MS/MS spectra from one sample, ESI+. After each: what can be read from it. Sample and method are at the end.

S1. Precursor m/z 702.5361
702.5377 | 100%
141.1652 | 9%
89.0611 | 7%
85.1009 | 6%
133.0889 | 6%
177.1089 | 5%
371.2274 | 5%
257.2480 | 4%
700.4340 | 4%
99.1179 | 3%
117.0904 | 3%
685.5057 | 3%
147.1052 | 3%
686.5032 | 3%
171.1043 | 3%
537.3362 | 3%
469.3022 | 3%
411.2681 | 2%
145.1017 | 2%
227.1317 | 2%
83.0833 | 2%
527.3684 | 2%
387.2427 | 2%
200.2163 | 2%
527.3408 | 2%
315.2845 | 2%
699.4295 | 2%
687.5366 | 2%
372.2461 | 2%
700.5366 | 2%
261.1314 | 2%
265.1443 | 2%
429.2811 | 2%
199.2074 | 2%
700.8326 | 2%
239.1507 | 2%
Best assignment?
Ion formula probably C35H76NO12+. RT 6.6 min.

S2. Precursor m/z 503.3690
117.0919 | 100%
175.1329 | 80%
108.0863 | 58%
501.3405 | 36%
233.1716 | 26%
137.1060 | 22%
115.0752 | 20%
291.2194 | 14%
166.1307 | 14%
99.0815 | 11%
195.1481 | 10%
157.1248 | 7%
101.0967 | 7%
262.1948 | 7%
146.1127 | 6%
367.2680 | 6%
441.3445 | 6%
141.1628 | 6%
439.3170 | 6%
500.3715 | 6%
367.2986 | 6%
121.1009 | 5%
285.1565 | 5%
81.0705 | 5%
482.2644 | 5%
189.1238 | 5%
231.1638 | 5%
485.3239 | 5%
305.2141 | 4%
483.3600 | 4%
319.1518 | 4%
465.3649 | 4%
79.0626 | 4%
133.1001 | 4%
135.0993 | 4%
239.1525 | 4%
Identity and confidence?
Small ions: 121.1009 C9H13+, 101.0967 C6H13O+. Formula: undetermined. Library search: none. RT 6.6 min.

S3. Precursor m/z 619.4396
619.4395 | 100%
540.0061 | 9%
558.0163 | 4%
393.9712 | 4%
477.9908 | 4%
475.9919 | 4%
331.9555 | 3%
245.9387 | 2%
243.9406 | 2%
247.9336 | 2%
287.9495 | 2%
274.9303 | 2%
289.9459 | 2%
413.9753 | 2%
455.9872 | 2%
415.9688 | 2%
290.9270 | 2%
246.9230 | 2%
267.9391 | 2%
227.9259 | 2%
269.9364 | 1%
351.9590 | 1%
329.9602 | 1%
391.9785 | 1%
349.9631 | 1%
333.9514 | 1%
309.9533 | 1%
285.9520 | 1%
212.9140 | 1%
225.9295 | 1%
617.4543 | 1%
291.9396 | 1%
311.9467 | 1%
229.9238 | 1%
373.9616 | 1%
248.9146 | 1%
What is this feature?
Composition C31H64NaO10+; not identified further. This ion alone may not settle the call. RT 6.7 min.

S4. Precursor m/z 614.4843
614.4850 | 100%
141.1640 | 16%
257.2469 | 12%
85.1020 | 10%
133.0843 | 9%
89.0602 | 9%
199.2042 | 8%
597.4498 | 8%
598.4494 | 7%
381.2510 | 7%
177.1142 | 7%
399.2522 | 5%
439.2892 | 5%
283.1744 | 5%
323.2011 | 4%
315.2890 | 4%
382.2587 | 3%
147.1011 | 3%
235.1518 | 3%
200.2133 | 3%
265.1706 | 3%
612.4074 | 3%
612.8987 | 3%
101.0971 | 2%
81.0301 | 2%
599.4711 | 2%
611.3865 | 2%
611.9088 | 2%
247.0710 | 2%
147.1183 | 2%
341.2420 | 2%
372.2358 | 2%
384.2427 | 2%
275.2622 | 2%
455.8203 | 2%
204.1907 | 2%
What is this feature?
Composition C31H68NO10+; not identified further. RT 6.6 min.

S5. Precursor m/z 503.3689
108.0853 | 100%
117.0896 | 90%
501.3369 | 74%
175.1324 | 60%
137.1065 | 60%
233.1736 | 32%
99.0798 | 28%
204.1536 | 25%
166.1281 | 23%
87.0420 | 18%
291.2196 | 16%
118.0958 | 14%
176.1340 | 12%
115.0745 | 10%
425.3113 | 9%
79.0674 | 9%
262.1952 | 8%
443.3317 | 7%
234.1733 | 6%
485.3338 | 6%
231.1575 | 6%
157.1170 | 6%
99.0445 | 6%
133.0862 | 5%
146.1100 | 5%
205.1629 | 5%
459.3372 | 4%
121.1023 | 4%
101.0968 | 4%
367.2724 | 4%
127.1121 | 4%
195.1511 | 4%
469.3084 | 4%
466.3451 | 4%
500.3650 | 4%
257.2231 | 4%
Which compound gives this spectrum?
Small ions: 133.0862 C6H13O3+, 99.0445 C5H7O2+. Formula: undetermined. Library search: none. RT 6.6 min.

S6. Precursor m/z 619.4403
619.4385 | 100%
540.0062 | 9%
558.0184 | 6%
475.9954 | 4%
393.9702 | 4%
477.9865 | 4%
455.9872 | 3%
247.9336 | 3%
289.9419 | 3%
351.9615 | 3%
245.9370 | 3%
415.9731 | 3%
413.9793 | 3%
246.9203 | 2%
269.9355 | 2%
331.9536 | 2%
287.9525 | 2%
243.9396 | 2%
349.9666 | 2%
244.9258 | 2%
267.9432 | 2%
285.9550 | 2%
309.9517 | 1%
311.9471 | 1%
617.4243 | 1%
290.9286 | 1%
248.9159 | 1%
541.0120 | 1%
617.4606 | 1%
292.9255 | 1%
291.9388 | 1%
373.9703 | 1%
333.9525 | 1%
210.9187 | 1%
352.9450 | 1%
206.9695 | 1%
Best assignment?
Composition C31H64NaO10+; not identified further. This ion alone may not settle the call. RT 6.6 min.

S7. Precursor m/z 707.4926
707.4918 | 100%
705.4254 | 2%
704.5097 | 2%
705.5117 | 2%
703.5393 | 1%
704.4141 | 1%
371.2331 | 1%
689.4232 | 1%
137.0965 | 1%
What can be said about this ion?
Ion formula probably C35H72NaO12+. This ion alone may not settle the call. RT 6.6 min.

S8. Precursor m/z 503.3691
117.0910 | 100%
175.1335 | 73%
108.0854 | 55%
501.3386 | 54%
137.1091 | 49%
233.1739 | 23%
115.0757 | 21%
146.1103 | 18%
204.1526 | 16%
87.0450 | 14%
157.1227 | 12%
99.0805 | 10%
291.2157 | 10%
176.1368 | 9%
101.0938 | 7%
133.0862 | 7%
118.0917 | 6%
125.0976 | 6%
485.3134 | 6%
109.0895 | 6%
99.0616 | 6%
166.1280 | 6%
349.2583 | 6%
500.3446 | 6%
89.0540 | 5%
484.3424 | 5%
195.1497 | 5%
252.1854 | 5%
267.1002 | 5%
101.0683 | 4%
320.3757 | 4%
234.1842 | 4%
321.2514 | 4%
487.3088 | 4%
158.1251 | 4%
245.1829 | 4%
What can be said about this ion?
Small ions: 157.1227 C9H17O2+, 117.0910 C6H13O2+, 115.0757 C6H11O2+. Formula: undetermined. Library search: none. RT 6.6 min.
